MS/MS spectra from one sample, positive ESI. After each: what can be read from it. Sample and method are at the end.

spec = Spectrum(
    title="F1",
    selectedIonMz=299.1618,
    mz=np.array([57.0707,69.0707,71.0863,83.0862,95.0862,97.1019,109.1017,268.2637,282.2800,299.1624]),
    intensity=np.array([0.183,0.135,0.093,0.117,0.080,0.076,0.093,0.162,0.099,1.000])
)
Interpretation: Ion formula probably C17H24NaO3+. Confidence 0.57. tR 1799 s.
Assigned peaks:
  299.1624 precursor
  109.1017 C8H13+
  97.1019 C7H13+
  95.0862 C7H11+
  83.0862 C6H11+
  71.0863 C5H11+
  69.0707 C5H9+
  57.0707 C4H9+

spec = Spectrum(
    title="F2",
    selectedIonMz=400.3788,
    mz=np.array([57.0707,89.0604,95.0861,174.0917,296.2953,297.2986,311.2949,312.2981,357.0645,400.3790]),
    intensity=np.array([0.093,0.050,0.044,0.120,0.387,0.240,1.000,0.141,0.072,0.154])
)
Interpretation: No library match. Ranked ion formulas (unconfirmed): C24H50NO3+, score 0.57. Top candidate: [M+H]+ of C24H49NO3. Assuming C24H50NO3+: fragments: 311.2949 C20H39O2+, 296.2953 C19H38NO+, 95.0861 C7H11+, 57.0707 C4H9+. tR 1799 s.

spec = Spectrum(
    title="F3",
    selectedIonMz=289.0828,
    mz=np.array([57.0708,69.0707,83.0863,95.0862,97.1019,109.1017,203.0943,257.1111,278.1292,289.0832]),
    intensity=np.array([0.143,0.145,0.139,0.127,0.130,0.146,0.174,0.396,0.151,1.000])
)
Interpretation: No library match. No formula scored well. Low-mass fragments fit 109.1017 C8H13+, 97.1019 C7H13+, 95.0862 C7H11+, 83.0863 C6H11+, 69.0707 C5H9+, 57.0708 C4H9+. tR 1800 s.

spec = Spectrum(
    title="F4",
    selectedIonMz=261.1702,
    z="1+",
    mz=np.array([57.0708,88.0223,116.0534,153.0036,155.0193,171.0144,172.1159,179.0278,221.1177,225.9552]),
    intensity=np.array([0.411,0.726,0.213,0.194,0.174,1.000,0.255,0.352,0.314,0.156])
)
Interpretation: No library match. No formula scored well. Low-mass fragments fit 57.0708 C4H9+. tR 1800 s.

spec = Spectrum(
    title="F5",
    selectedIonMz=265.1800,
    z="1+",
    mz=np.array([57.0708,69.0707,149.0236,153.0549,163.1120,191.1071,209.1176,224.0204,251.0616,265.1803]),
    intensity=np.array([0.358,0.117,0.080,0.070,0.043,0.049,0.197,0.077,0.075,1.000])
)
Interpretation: Likely formula C16H24O3 ([M+H]+, ion C16H25O3+). Confidence 0.87. tR 1800 s.
Assigned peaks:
  265.1803 precursor
  209.1176 C12H17O3+
  191.1071 C12H15O2+
  163.1120 C11H15O+
  153.0549 C8H9O3+
  69.0707 C5H9+
  57.0708 C4H9+

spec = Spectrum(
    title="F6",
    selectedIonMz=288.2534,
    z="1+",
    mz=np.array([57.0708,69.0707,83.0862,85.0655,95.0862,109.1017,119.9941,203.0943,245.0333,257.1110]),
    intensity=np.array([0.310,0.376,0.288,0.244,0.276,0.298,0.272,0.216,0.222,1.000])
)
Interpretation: Ion formula probably C16H34NO3+. Confidence 0.81. tR 1801 s.
Assigned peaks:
  109.1017 C8H13+
  95.0862 C7H11+
  85.0655 C5H9O+
  83.0862 C6H11+
  69.0707 C5H9+
  57.0708 C4H9+

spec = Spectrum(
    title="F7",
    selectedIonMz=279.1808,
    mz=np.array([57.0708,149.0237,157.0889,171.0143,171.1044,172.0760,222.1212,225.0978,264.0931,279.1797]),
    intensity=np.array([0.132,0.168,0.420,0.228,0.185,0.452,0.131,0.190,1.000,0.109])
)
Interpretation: Ion formula probably C13H27O6+. The call may need more than this one scan. tR 1801 s.

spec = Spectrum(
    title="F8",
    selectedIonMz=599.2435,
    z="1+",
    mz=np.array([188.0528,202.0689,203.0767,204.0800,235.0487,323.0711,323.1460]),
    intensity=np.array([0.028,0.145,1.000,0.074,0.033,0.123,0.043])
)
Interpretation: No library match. Ranked ion formulas (unconfirmed): C31H39N2O8S+, score 0.11. tR 1801 s.

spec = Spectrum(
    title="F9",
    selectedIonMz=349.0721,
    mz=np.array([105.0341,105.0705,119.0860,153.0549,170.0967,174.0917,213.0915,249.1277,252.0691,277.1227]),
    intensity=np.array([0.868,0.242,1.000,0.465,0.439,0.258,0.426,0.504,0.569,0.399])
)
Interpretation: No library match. No formula scored well. Low-mass fragments fit 119.0860 C9H11+, 105.0705 C8H9+. tR 1801 s.

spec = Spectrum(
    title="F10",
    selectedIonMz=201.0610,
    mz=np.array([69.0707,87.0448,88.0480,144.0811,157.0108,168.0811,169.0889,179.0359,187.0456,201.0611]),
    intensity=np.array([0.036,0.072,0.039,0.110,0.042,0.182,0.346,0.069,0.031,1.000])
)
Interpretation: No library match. No formula scored well. tR 1802 s.

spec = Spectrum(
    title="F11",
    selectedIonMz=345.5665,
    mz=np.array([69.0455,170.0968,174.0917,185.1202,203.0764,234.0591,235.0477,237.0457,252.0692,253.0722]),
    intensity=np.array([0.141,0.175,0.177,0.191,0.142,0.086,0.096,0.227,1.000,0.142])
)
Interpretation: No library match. No formula scored well. Low-mass fragments fit 69.0455 C3H5N2+. tR 1802 s.

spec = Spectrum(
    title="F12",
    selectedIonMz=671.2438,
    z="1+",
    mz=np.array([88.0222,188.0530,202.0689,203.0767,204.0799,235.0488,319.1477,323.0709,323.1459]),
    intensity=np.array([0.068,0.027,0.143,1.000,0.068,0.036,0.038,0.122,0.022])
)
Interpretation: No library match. Ranked ion formulas (unconfirmed): C37H39N2O8S+, score 0.15. tR 1802 s.

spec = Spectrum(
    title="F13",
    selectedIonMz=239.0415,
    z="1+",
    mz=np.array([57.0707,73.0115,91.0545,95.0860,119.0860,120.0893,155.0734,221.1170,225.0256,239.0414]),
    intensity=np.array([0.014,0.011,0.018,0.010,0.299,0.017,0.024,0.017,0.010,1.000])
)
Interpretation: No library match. Ranked ion formulas (unconfirmed): C11H12ClN2S+, score 0.27. Low-mass fragments fit 91.0545 C7H7+. tR 1803 s.

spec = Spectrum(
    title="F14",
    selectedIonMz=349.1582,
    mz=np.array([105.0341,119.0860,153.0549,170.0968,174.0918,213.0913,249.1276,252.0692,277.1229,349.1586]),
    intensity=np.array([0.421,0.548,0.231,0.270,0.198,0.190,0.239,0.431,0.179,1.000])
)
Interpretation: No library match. Ranked ion formulas (unconfirmed): C18H25N2O3S+, score 0.52. Top candidate: [M+H]+ of C18H24N2O3S. Assuming C18H25N2O3S+: assigned ions: 252.0692 C12H14NO3S+, 213.0913 C14H13O2+, 153.0549 C8H9O3+, 119.0860 C9H11+, 105.0341 C7H5O+. tR 1803 s.

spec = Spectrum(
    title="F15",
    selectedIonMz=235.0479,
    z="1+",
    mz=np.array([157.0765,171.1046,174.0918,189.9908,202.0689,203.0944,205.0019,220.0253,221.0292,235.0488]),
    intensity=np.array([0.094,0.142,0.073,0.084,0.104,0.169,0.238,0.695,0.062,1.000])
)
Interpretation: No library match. Ranked ion formulas (unconfirmed): C7H12N2O5P+, score 0.11. Precursor loses C2H7N to 189.9908. tR 1803 s.

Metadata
Source given for the study: environmental samples
Method: amino acid targeted analysis
Material: fracking fluid
Data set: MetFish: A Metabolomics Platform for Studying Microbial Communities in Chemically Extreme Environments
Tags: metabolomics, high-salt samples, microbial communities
